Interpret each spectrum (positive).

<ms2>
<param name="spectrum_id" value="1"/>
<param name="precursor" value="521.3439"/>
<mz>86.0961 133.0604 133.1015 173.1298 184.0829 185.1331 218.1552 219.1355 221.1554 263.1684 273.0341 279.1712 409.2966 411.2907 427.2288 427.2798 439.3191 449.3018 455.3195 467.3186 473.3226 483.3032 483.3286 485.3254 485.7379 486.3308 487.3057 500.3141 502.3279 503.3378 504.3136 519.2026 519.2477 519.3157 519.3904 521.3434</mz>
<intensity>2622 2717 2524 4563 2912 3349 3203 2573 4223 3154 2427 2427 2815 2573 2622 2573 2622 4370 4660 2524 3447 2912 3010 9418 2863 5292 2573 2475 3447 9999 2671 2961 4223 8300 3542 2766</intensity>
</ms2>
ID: Neutral losses: NH3 to 504.3136. Low-mass fragments fit 86.0961 C5H12N+. No confident formula. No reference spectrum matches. Eluted at 282 s.

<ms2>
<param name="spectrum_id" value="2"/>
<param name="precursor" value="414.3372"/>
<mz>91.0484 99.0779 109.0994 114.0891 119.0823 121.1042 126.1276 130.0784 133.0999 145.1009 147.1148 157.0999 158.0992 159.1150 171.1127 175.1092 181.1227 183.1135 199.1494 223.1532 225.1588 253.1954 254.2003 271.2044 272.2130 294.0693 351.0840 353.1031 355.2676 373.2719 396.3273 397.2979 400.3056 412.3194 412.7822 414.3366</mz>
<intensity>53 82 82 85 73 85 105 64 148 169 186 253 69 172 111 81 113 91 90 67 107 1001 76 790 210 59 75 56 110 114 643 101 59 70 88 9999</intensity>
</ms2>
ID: Low-mass fragments fit 157.0999 C12H13+, 145.1009 C11H13+, 133.0999 C10H13+, 126.1276 C8H16N+. No confident formula. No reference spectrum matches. Eluted at 321 s.

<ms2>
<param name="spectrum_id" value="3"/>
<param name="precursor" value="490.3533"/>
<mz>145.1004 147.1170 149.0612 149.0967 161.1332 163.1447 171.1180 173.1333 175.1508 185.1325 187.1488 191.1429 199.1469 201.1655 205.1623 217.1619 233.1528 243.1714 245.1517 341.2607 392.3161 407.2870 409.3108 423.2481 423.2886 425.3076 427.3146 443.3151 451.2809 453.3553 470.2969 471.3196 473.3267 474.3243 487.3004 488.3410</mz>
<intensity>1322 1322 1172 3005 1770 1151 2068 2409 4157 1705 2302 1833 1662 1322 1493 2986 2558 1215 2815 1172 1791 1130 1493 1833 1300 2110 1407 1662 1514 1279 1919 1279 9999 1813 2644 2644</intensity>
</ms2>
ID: Ion formula probably C29H48NO5+. Eluted at 339 s.

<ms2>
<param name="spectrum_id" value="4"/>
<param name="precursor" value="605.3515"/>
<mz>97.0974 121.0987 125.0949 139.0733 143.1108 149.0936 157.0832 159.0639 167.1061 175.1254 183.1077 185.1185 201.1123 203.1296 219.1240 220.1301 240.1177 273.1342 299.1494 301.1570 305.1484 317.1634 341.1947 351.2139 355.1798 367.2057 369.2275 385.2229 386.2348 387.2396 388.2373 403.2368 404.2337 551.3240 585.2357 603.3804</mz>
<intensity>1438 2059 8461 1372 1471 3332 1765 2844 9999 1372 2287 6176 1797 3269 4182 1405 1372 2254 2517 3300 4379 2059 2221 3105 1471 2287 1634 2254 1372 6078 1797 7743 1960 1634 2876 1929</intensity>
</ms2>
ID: No confident formula. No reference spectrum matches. Eluted at 341 s.

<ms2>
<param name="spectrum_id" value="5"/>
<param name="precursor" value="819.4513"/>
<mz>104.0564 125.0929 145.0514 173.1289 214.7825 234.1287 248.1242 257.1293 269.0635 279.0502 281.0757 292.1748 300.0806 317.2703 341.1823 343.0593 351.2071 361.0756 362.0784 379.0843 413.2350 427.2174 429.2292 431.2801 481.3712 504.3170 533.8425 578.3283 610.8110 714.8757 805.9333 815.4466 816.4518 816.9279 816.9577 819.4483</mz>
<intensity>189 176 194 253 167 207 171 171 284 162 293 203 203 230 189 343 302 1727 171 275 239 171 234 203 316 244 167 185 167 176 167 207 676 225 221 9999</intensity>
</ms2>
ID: C42H68NaO14+; most likely C42H68O14 as [M+Na]+. No structure assigned. Eluted at 361 s.
Candidates for C42H68O14 [M+Na]+, with the chance of each: Soyasaponin III, CC1(C)CC(O)C2(C)CCC3(C)C(=CCC4C5(C)CCC(OC6OC(C(=O)O)C(O)C(O)C6OC6OC(CO)C(O)C(O)C6O)C(C)(CO)C5CCC43C)C2C1 (38%); CC1(C)CCC2(CO)C(O)CC3(C)C(=CCC4C5(C)CCC(OC6OC(C(=O)O)C(O)C(OC7OC(CO)C(O)C(O)C7O)C6O)C(C)(C)C5CCC43C)C2C1 (3%); something else (59%)
Peak assignments: 819.4483 C42H68NaO14+ precursor; 578.3283 C28H50O12+•; 504.3170 C31H45NaO4+•; 481.3712 C25H53O8+; 429.2292 C18H37O11+; 413.2350 C18H37O10+; 361.0756 C14H17O11+; 343.0593 C21H11O5+; 281.0757 C15H14NaO4+; 269.0635 C12H13O7+; 125.0929 C6H14NaO+

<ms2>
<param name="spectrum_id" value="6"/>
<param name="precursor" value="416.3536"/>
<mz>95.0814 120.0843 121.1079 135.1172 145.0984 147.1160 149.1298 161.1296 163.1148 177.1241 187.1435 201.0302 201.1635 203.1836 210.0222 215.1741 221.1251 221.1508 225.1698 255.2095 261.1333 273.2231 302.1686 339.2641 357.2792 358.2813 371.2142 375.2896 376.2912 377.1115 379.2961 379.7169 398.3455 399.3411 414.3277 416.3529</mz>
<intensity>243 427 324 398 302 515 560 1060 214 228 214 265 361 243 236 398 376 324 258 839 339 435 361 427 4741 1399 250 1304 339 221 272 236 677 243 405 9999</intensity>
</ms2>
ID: Neutral losses: C3H9N to 357.2792. Low-mass fragments fit 147.1160 C11H15+. No confident formula. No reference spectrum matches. Eluted at 376 s.

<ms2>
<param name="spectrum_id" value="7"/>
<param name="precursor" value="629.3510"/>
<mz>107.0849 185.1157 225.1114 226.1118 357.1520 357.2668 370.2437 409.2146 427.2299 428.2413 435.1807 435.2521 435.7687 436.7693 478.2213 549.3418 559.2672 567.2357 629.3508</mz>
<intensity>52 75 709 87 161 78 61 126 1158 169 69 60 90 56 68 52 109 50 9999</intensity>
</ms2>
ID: Ion formula probably C30H54NaO12+. Eluted at 412 s.
Peak assignments: 629.3508 C30H54NaO12+ precursor; 559.2672 C25H44NaO12+ loss of C5H10; 435.1807 C17H32NaO11+; 357.1520 C17H25O8+; 225.1114 C12H17O4+; 185.1157 C10H17O3+; 107.0849 C8H11+

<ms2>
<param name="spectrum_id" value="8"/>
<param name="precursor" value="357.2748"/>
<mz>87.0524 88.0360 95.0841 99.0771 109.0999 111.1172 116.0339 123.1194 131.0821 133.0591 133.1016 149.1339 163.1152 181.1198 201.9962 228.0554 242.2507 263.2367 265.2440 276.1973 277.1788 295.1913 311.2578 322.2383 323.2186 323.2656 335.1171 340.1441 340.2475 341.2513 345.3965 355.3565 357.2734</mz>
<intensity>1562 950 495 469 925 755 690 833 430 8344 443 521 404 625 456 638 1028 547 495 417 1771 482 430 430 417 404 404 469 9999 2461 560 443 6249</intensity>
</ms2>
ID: C19H37N2O4+; most likely C19H36N2O4 as [M+H]+. No structure assigned. Eluted at 455 s.

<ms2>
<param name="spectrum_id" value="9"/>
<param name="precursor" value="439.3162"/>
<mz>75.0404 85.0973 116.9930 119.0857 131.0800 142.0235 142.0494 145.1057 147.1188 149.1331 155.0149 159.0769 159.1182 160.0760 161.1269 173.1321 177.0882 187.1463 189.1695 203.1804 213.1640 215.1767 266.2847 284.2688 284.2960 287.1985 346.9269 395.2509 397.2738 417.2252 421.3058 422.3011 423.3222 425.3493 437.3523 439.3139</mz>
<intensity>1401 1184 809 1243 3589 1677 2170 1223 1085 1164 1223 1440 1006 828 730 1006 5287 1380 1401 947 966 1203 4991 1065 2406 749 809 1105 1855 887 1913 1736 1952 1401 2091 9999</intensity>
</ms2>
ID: Low-mass fragments fit 173.1321 C13H17+, 142.0494 C6H8NO3+. No confident formula. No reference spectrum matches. Eluted at 464 s.

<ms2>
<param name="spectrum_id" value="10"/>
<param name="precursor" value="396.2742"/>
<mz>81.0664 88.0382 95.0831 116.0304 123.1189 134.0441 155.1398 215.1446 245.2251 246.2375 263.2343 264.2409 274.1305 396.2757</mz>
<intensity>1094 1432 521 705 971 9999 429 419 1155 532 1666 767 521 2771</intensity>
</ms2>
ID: C22H38NO5+; most likely C22H37NO5 as [M+H]+. No structure assigned. A better scan would help confirm this. Eluted at 495 s.
Peak assignments: 396.2757 C22H38NO5+ precursor; 245.2251 C18H29+; 134.0441 C4H8NO4+; 88.0382 C3H6NO2+

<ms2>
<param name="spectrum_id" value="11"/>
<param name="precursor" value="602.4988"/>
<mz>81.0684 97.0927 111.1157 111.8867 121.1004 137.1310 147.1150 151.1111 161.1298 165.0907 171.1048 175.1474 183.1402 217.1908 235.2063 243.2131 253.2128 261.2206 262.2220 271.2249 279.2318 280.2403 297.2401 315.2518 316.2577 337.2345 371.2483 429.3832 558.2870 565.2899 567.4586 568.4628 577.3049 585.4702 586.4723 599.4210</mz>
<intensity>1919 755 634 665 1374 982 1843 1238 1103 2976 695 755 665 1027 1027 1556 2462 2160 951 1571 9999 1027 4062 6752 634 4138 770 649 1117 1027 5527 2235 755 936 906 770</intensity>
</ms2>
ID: C34H68NO7+; most likely C34H64O7 as [M+NH4]+. No structure assigned. Eluted at 533 s.

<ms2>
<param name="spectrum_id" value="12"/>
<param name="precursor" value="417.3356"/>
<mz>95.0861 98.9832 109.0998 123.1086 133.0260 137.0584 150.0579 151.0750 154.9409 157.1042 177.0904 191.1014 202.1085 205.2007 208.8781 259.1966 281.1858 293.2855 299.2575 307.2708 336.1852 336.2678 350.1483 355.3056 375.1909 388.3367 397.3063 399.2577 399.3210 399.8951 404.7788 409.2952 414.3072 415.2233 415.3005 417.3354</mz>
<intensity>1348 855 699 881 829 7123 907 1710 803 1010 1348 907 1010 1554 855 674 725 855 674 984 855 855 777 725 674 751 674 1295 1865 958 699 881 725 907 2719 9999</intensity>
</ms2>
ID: Ion formula probably C27H45O3+. Eluted at 541 s.

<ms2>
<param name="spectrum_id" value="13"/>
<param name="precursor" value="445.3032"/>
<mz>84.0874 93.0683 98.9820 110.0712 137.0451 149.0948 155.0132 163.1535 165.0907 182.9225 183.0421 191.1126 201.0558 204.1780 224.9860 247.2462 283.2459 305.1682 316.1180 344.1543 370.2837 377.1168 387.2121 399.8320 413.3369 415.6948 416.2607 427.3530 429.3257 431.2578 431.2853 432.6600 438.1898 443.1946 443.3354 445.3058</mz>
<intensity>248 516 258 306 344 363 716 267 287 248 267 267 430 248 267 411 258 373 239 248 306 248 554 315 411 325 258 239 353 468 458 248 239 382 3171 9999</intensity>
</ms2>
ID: Low-mass fragments fit 165.0907 C10H13O2+, 137.0451 C5H5N4O+. No confident formula. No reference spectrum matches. Eluted at 561 s.

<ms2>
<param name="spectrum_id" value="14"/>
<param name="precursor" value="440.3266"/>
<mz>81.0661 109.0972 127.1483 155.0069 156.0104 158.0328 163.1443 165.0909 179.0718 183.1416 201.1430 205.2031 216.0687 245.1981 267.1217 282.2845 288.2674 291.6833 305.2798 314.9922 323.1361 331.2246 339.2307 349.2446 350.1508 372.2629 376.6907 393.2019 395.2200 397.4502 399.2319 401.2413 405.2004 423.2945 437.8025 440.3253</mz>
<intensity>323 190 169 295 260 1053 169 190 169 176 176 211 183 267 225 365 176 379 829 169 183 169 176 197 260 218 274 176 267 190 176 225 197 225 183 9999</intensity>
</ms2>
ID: Neutral losses: C5H8 to 372.2629. Low-mass fragments fit 165.0909 C10H13O2+. No confident formula. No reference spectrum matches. Eluted at 623 s.

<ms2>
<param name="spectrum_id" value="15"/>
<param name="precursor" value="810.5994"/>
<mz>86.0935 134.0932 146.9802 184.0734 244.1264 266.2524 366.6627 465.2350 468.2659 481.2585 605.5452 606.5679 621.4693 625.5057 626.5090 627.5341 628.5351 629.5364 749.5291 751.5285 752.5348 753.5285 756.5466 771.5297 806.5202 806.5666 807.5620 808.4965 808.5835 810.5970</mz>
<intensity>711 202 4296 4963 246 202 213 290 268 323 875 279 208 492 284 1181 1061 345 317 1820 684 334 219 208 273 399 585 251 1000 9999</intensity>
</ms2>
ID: Composition C46H85NO8P+; not identified further. A better scan would help confirm this. Eluted at 637 s.

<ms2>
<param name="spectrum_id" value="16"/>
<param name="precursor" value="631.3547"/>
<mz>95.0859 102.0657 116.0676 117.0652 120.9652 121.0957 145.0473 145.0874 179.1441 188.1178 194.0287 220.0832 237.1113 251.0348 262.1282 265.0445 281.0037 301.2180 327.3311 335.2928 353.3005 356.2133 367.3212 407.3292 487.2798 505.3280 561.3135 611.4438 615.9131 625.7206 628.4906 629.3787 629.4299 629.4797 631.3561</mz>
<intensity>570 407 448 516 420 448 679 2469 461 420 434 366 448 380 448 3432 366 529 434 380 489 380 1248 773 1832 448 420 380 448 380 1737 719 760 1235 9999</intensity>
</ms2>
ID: Low-mass fragments fit 117.0652 C4H9N2O2+, 102.0657 C3H8N3O+. No confident formula. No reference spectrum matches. Eluted at 650 s.

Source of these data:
Organism: Mus musculus
Instrument: maXis
Preparation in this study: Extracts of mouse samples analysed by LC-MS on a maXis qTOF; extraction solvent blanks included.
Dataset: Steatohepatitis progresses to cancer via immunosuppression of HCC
